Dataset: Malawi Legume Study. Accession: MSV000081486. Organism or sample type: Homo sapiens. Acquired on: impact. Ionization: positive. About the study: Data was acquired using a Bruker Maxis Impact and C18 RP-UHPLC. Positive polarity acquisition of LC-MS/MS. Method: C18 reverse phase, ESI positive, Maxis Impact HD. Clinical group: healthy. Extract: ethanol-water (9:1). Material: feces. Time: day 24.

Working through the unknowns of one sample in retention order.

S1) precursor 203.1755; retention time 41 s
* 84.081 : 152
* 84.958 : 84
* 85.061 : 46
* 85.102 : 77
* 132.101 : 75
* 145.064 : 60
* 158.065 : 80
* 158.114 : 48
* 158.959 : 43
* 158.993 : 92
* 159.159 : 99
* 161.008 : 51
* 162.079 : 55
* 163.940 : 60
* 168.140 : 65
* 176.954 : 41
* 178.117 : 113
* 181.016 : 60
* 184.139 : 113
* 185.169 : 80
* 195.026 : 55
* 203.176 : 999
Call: Ion formula probably C10H23N2O2+.

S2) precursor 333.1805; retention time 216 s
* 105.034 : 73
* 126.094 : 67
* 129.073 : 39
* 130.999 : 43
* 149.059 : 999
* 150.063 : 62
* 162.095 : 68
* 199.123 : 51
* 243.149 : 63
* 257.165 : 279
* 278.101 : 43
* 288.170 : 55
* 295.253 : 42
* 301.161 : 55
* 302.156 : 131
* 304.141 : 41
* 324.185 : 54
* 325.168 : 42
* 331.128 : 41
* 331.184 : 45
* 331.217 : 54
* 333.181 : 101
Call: Ion formula probably C18H25N2O4+. Confidence 0.61.
Peaks:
  105.034 = C7H5O+
  149.059 = C9H9O2+ loss of C9H16N2O2
  199.123 = C13H15N2+ loss of C5H10O4
  243.149 = C15H19N2O+ loss of C3H6O3
  257.165 = C16H21N2O+ loss of C2H4O3
  333.181 = C18H25N2O4+ (precursor)

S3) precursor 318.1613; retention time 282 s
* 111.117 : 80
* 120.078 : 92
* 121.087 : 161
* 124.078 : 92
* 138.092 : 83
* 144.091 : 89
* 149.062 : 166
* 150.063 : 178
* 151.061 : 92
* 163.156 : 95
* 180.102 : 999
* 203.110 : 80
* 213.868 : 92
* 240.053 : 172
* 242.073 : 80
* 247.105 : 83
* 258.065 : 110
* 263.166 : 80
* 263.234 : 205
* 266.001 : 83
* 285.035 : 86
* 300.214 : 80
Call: Fragments with one fitting formula: 163.156 C6H19N4O+, 111.117 C8H15+.

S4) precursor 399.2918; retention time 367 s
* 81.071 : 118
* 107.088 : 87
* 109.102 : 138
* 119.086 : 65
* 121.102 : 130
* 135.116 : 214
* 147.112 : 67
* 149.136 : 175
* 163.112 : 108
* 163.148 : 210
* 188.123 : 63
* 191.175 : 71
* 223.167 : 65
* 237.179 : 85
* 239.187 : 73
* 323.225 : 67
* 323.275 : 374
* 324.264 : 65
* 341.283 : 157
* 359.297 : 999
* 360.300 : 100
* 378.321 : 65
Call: Fragments with one fitting formula: 147.112 C6H15N2O2+, 121.102 C9H13+, 119.086 C9H11+, 109.102 C8H13+. Candidate ion formulas, none certain: C26H39O3+ (57% of fragment height).

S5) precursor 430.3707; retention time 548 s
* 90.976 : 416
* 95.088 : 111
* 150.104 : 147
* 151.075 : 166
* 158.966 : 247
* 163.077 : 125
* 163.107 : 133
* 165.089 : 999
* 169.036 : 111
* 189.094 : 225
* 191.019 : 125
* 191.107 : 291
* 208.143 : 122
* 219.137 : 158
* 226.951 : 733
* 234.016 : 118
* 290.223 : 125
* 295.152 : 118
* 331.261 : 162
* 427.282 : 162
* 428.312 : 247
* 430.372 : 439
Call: Fragments with one fitting formula: 163.107 C6H15N2O3+.

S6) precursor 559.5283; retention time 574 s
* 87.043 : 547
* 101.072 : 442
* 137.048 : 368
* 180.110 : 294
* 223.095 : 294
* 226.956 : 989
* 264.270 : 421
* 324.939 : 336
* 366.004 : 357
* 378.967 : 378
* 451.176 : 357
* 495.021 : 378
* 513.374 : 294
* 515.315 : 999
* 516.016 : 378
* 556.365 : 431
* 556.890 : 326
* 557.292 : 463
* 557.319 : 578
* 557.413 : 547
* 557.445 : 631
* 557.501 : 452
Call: Fragments with one fitting formula: 101.072 C4H9N2O+.

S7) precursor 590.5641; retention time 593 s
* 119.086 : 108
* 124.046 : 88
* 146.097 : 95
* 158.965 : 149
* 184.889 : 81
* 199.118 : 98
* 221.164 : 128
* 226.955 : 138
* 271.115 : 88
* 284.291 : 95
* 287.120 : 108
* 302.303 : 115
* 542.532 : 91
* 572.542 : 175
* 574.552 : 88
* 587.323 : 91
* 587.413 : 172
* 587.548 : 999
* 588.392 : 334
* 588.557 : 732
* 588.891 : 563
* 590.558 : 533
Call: Fragments with one fitting formula: 146.097 C10H12N+, 119.086 C9H11+.

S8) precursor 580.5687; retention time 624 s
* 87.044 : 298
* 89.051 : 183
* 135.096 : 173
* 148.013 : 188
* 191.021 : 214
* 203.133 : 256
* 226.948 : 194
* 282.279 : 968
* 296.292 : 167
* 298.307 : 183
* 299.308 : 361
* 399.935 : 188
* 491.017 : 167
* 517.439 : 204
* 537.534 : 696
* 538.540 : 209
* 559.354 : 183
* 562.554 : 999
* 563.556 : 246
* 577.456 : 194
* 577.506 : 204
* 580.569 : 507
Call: Ion formula probably C37H74NO3+. Some main peaks are unassigned, so the spectrum may be mixed.
